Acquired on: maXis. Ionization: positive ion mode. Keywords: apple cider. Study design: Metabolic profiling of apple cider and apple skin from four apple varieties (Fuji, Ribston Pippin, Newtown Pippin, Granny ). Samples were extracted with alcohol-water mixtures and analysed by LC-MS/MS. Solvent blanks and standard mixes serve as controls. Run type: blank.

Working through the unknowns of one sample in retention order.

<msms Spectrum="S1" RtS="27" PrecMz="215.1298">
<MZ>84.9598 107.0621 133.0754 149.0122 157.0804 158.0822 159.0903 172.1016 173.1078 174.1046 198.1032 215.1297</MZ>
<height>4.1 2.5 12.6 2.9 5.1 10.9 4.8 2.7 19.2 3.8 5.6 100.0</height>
<ann>"" "" "C8H9N2+ loss of C4H6N2" "" "" "" "" "" "C11H13N2+ loss of CH2N2" "" "C12H12N3+ loss of NH3" "C12H15N4+ (precursor)"</ann>
</msms>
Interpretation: C12H15N4+; most likely C12H14N4 as [M+H]+. No structure assigned. A better scan would help confirm this. Estimated probability 0.91.

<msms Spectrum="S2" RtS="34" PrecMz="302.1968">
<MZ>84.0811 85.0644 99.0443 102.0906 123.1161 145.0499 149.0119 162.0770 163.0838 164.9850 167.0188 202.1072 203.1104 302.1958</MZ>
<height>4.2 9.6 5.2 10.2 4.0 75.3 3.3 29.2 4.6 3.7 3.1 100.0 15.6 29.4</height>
<ann>"C5H10N+ tetrahydropyridinium (piperidine type)" "C5H9O+" "C5H7O2+" "C5H12NO+" "" "C6H9O4+ from *CCOC(=O)CCC(=O)O" "" "C6H12NO4+" "" "" "" "C9H16NO4+" "" "C15H28NO5+ (precursor)"</ann>
</msms>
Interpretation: [M+H]+ of C15H27NO5, probably CC1(C)CC(O)CC(C)(C)N1CCOC(=O)CCC(=O)O. Estimated probability 0.72.
Possible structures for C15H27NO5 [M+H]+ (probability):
CC1(C)CC(O)CC(C)(C)N1CCOC(=O)CCC(=O)O 72%
something else 28%

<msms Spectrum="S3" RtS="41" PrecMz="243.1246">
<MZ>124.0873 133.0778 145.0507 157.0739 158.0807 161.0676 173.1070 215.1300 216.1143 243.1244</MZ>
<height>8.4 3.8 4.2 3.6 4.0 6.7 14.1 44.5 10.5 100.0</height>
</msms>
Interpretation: Losses from the precursor: HCN to 216.1143, CO to 215.1300. Formula candidates: C13H15N4O+ (score 0.53, explains 69%). The first would be C13H14N4O as [M+H]+. Assuming C13H15N4O+: peaks explained: 216.1143 C12H14N3O+, 215.1300 C12H15N4+, 173.1070 C11H13N2+, 145.0507 C7H5N4+, 124.0873 C6H10N3+. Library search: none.

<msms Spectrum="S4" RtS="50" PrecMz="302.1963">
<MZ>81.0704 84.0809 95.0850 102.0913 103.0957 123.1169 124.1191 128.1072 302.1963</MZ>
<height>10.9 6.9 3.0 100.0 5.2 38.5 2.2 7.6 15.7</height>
<ann>"C6H9+" "C5H10N+" "" "C5H12NO+" "" "C9H15+" "" "C7H14NO+" "C15H28NO5+ (precursor)"</ann>
</msms>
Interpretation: [M+H]+ of C15H27NO5; best candidate, uncertain: CC1(C)CC(OC(=O)CCC(=O)O)CC(C)(C)N1CCO. Estimated probability 0.66.
Possible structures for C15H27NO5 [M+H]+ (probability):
CC1(C)CC(OC(=O)CCC(=O)O)CC(C)(C)N1CCO 66%
CC1(C)CC(O)CC(C)(C)N1CCOC(=O)CCC(=O)O 5%
CCON1C(C)(C)CC(OC(=O)CCC(=O)O)CC1(C)C 4%
CC(O)N1C(C)(C)CC(OC(=O)CCC(=O)O)CC1(C)C 3%
something else 22%

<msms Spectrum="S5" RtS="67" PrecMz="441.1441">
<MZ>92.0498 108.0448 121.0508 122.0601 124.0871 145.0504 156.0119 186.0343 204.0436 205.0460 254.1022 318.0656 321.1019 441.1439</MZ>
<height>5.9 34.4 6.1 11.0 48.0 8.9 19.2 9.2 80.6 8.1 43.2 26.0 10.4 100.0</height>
<ann>"C6H6N+" "C6H6NO+" "" "C7H8NO+" "C6H10N3+ from *Nc1nc(C)cc(C)n1" "" "C6H6NO2S+" "" "" "" "" "C12H16NO7S+ from *S(=O)(=O)c1ccc(NC2OC(CO)C(O)C(O)C2O)cc1" "" "C18H25N4O7S+ (precursor)"</ann>
</msms>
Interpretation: [M+H]+ of C18H24N4O7S, probably Cc1cc(C)nc(NS(=O)(=O)c2ccc(NC3OC(CO)C(O)C(O)C3O)cc2)n1. Class: Benzene and substituted derivatives. Estimated probability 0.76.
Possible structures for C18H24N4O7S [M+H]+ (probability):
Cc1cc(C)nc(NS(=O)(=O)c2ccc(NC3OC(CO)C(O)C(O)C3O)cc2)n1 76%
something else 24%

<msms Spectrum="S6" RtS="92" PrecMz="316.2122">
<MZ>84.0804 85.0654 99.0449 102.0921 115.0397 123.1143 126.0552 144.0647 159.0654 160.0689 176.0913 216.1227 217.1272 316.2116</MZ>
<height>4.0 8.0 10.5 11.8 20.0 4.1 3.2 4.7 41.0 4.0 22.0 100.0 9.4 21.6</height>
<ann>"" "C5H9O+" "C5H7O2+" "C5H12NO+" "C5H7O3+" "" "" "C6H10NO3+" "C7H11O4+" "" "C7H14NO4+" "C10H18NO4+" "" "C16H30NO5+ (precursor)"</ann>
</msms>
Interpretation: [M+H]+ of C16H29NO5; best candidate, uncertain: COC(=O)CCC(=O)OCCN1C(C)(C)CC(O)CC1(C)C. Estimated probability 0.65.
Possible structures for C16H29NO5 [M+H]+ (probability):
COC(=O)CCC(=O)OCCN1C(C)(C)CC(O)CC1(C)C 65%
C=C(CC(=O)OC)OOCCN1C(C)(C)CC(O)CC1(C)C 6%
COC(=O)CCC(=O)OCCN1C(C)(C)CCC(O)C1(C)C 3%
something else 26%

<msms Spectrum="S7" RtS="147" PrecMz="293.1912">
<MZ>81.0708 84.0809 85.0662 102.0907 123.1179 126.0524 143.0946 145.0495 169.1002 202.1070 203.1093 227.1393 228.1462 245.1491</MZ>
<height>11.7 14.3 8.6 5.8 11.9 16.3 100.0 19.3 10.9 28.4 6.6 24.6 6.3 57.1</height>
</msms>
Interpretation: Low-mass fragments fit 123.1179 C9H15+, 84.0809 C5H10N+, 81.0708 C6H9+. No formula scored well. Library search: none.

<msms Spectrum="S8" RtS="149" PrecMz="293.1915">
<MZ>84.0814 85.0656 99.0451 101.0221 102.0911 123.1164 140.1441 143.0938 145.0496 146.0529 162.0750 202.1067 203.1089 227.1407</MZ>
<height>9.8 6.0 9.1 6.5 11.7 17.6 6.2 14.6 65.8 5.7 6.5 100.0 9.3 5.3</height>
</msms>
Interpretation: Low-mass fragments fit 140.1441 C9H18N+, 85.0656 C5H9O+, 84.0814 C5H10N+. No formula scored well. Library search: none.

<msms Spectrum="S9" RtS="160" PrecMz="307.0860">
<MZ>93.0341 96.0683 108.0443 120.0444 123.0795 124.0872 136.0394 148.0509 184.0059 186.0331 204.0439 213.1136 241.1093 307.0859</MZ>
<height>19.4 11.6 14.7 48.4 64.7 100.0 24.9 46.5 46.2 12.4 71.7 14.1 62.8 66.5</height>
<ann>"C6H5O+" "" "C6H6NO+" "C7H6NO+ from *c1ccc(NC=O)cc1" "" "C6H10N3+ from *Nc1nc(C)cc(C)n1" "C7H6NO2+" "C7H6N3O+" "C7H6NO3S+ from *S(=O)(=O)c1ccc(NC=O)cc1" "C6H8N3O2S+ from *S(=O)(=O)Nc1nc(C)cc(C)n1" "C6H10N3O3S+" "C12H13N4+ loss of CH2O3S" "C13H13N4O+ loss of H2O2S" "C13H15N4O3S+ (precursor)"</ann>
</msms>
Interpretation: [M+H]+ of C13H14N4O3S, probably Cc1cc(C)nc(NS(=O)(=O)c2ccc(NC=O)cc2)n1. Class: Benzene and substituted derivatives. Estimated probability 0.73.
Possible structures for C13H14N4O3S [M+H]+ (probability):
Cc1cc(C)nc(NS(=O)(=O)c2ccc(NC=O)cc2)n1 73%
something else 27%

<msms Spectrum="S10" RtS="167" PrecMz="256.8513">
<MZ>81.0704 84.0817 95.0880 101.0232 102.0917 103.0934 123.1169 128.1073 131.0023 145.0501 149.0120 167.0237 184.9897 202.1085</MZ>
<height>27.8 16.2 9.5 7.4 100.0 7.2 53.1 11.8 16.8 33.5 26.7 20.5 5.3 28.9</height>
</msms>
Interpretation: No formula scored well. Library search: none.

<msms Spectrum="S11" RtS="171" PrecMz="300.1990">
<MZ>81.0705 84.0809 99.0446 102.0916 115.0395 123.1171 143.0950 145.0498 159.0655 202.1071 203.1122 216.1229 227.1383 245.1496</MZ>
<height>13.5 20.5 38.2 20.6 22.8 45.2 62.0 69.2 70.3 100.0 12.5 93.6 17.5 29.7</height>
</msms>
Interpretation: Low-mass fragments fit 123.1171 C9H15+, 84.0809 C5H10N+, 81.0705 C6H9+. Possible markers: 84.0809 (lysine or pipecolate immonium). No formula scored well. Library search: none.

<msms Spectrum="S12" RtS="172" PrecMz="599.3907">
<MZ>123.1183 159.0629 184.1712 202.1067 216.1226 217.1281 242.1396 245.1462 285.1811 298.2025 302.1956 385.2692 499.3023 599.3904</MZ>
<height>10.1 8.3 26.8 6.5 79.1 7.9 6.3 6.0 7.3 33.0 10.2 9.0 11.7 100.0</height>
<ann>"C9H15+" "" "C11H22NO+" "C9H16NO4+" "C10H18NO4+" "" "C12H20NO4+" "" "C14H25N2O4+" "C16H28NO4+" "C15H28NO5+" "C20H37N2O5+" "" "C31H55N2O9+ (precursor)"</ann>
</msms>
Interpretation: Ion formula probably C31H55N2O9+. Estimated probability 0.67.

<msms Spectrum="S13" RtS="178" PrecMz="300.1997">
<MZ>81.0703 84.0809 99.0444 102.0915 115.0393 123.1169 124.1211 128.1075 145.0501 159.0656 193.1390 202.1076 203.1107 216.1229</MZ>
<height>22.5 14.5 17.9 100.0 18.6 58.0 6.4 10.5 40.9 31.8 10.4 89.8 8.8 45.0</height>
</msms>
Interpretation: Probably not a sample metabolite as such: magnesium adduct ion, MgC12H31NO4Na+. Estimated probability 0.56.

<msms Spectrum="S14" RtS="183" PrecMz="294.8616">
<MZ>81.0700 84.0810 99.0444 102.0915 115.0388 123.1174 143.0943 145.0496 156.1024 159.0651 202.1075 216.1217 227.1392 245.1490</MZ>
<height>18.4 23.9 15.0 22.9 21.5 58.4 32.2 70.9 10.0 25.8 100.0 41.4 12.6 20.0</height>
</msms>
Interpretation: Low-mass fragments fit 84.0810 C5H10N+, 81.0700 C6H9+. Possible markers: 84.0810 (lysine or pipecolate immonium). No formula scored well. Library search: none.

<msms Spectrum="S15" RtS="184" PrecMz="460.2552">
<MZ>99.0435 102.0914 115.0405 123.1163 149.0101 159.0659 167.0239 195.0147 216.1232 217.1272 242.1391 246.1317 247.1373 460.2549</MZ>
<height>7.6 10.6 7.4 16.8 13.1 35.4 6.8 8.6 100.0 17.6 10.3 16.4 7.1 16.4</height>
<ann>"C5H7O2+" "C5H12NO+" "" "C9H15+" "" "C7H11O4+" "" "C5H7O8+" "C10H18NO4+" "" "C12H20NO4+" "" "" "C22H38NO9+ (precursor)"</ann>
</msms>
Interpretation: Ion formula probably C22H38NO9+. Estimated probability 0.75.

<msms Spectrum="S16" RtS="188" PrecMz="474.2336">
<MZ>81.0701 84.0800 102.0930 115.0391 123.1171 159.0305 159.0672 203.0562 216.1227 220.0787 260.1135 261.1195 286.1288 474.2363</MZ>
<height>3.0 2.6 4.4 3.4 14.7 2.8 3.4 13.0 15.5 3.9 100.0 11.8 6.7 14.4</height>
<ann>"" "" "" "" "C9H15+" "" "" "C8H11O6+" "C10H18NO4+" "" "C11H18NO6+" "" "C13H20NO6+" "C22H36NO10+ (precursor)"</ann>
</msms>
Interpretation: Ion formula probably C22H36NO10+. Estimated probability 0.70.

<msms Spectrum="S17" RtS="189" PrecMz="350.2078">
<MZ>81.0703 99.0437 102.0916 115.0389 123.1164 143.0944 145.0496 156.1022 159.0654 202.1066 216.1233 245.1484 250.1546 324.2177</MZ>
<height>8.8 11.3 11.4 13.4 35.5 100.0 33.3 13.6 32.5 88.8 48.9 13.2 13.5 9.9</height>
<ann>"C6H9+" "C5H7O2+" "C5H12NO+" "C5H7O3+" "C9H15+" "" "C6H9O4+" "C8H14NO2+" "C7H11O4+" "C9H16NO4+" "C10H18NO4+" "C11H21N2O4+" "C13H20N3O2+" ""</ann>
</msms>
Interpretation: C18H28N3O4+; most likely C18H27N3O4 as [M+H]+. No structure assigned. A better scan would help confirm this. Estimated probability 0.77.

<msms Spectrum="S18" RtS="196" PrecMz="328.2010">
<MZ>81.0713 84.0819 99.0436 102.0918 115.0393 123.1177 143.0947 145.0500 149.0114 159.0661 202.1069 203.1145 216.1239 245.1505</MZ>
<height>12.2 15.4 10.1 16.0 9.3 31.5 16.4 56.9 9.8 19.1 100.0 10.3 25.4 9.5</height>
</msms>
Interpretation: Low-mass fragments fit 123.1177 C9H15+, 115.0393 C5H7O3+, 84.0819 C5H10N+. Possible markers: 84.0819 (lysine or pipecolate immonium). No formula scored well. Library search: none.

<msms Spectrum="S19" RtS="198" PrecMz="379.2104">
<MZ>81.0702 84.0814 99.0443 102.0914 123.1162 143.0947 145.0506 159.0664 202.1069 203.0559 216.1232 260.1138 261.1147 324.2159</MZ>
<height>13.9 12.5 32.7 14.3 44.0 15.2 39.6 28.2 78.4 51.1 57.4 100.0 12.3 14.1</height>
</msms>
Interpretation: Low-mass fragments fit 84.0814 C5H10N+, 81.0702 C6H9+. No formula scored well. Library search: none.

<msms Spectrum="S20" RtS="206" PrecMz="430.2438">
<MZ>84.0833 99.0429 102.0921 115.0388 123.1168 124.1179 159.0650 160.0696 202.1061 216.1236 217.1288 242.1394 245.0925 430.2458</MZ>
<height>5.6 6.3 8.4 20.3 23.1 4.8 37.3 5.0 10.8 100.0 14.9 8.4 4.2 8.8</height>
<ann>"" "" "C5H12NO+" "C5H7O3+ from *C(=O)CCC(=O)OC" "C9H15+" "" "C7H11O4+ from *CCOC(=O)CCC(=O)OC" "" "" "C10H18NO4+" "" "C12H20NO4+" "" "C21H36NO8+ (precursor)"</ann>
</msms>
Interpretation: [M+H]+ of C21H35NO8, probably COC(=O)CCC(=O)OCCN1C(C)(C)CC(OC(=O)CCC(=O)OC)CC1(C)C. Class: Carboxylic acids and derivatives. Estimated probability 0.78.
Possible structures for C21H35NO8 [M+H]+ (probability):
COC(=O)CCC(=O)OCCN1C(C)(C)CC(OC(=O)CCC(=O)OC)CC1(C)C 78%
something else 22%

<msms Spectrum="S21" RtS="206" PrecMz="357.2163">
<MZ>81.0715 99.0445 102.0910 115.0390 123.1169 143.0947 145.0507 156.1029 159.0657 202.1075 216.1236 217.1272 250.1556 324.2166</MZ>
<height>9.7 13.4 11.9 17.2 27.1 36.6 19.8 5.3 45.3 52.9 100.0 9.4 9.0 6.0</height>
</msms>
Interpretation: Probably not a sample metabolite as such: magnesium adduct ion, MgC17H34N2O2Cl+. Estimated probability 0.51.

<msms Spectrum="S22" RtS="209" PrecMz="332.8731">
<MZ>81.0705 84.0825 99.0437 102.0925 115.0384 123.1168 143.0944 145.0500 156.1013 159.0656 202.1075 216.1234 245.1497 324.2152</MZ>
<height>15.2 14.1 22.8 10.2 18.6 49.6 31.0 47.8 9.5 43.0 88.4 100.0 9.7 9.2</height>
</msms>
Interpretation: Low-mass fragments fit 123.1168 C9H15+, 102.0925 C5H12NO+, 81.0705 C6H9+. No formula scored well. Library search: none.

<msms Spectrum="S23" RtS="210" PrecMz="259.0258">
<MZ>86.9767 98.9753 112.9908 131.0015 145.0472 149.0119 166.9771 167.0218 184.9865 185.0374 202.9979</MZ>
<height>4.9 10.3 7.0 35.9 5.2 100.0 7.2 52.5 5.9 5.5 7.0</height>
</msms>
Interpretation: Likely metal adduct ion. Estimated probability 0.82.

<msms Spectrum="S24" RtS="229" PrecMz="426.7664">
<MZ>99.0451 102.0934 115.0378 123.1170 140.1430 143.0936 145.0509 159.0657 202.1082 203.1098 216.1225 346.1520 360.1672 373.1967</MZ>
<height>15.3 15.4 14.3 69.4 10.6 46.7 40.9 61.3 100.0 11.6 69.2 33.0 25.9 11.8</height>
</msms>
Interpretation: Low-mass fragments fit 140.1430 C9H18N+, 123.1170 C9H15+, 99.0451 C5H7O2+. No formula scored well. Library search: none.

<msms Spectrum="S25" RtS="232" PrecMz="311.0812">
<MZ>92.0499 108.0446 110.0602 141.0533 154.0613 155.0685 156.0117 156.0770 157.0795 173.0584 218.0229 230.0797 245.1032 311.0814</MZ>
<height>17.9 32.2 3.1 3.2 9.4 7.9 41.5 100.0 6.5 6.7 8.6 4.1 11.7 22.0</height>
<ann>"C6H6N+ from *c1ccc(N)cc1" "C6H6NO+" "" "" "C6H8N3O2+ from *Nc1cc(OC)nc(OC)n1" "" "C6H6NO2S+ from *S(=O)(=O)c1ccc(N)cc1" "C6H10N3O2+ from *Nc1cc(OC)nc(OC)n1" "" "" "C6H8N3O4S+ from *S(=O)(=O)Nc1cc(OC)nc(OC)n1" "" "C12H13N4O2+ loss of H2O2S" "C12H15N4O4S+ (precursor)"</ann>
</msms>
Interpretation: [M+H]+ of C12H14N4O4S, probably Sulfadimethoxine, COc1cc(NS(=O)(=O)c2ccc(N)cc2)nc(OC)n1. Estimated probability 0.79.
Possible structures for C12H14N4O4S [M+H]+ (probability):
Sulfadimethoxine, COc1cc(NS(=O)(=O)c2ccc(N)cc2)nc(OC)n1 79%
sulphamoprine, COc1cc(OC)nc(NS(=O)(=O)c2ccc(N)cc2)n1 9%
Sulfadoxine, COc1ncnc(NS(=O)(=O)c2ccc(N)cc2)c1OC 5%
something else 7%

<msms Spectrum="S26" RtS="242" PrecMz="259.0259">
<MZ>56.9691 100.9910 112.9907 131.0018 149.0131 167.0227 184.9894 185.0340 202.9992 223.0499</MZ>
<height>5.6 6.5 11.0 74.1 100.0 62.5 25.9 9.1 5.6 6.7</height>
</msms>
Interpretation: Likely metal adduct ion. Estimated probability 0.82.

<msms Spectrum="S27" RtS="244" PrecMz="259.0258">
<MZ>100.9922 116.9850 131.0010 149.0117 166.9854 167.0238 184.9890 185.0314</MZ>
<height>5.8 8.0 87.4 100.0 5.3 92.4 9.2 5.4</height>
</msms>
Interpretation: Likely metal adduct ion. Estimated probability 0.82.

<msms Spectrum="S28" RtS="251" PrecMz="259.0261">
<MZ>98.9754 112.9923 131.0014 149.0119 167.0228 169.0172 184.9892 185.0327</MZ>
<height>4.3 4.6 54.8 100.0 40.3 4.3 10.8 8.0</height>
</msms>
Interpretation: Likely metal adduct ion. Estimated probability 0.82.

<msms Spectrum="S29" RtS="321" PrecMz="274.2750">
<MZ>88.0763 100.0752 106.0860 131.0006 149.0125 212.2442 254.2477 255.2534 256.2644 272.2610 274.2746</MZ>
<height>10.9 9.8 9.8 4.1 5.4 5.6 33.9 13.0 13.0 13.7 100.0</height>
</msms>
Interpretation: Composition C16H36NO2+; not identified further.
